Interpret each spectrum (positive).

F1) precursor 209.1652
55.0542	2
57.0698	3
70.0650	5	C4H8N+
79.0542	3
84.0444	3
91.0542	3
93.0698	3
94.0650	8	C6H8N+
107.0852	2
108.0805	4	C7H10N+
111.0914	4
117.9595	2
118.0650	4
123.0235	5
124.0755	4
135.0231	4
135.0917	100	C8H11N2+ (C4H10O lost)
136.0757	10	C8H10NO+ (C4H11N lost)
136.1000	3
144.9582	8
153.1023	17	C8H13N2O+ (C4H8 lost)
209.1653	8	precursor
Assignment: Ion C12H21N2O+, likely [M+H]+ of C12H20N2O; structure open. Estimated probability 0.82. Retention time: 4.5 min.

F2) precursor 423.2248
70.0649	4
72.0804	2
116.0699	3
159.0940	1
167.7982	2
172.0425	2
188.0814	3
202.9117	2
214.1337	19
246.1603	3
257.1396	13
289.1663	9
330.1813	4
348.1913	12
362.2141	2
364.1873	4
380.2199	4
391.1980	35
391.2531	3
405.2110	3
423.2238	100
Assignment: Neutral losses: CH4O to 391.1980, C2H5NO2 to 348.1913. By mass alone: 116.0699 C5H10NO2+, 72.0804 C4H10N+, 70.0649 C4H8N+. Formula candidates: C20H31N4O6+, score 0.41. Retention time: 4.6 min.

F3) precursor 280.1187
69.0335	2
70.0650	4	C4H8N+
71.0491	3
81.0333	11	C5H5O+
83.0128	5	C4H3O2+
84.0442	4	C4H6NO+
85.0283	3
97.0521	13
98.0600	100	C5H8NO+
99.0439	11	C5H7O2+
123.0793	3
125.0234	2
140.0709	8	C7H10NO2+
141.0548	11	C7H9O3+
155.0698	3
166.0860	3
178.0728	4
183.0651	3
194.0816	2
219.0573	2
220.0603	3
238.1077	5	C12H16NO4+ (C2H2O lost)
Assignment: Tentative composition C14H18NO5+. Estimated probability 0.63. Retention time: 4.6 min.

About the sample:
Source: Burkholderia
MS platform: Orbitrap ID-X
Study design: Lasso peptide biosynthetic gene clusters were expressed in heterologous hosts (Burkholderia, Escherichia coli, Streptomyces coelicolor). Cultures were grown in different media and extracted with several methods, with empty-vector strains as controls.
Medium: M9
Method: Orbitrap ID-X LC-MS/MS
Extract: butanol
Data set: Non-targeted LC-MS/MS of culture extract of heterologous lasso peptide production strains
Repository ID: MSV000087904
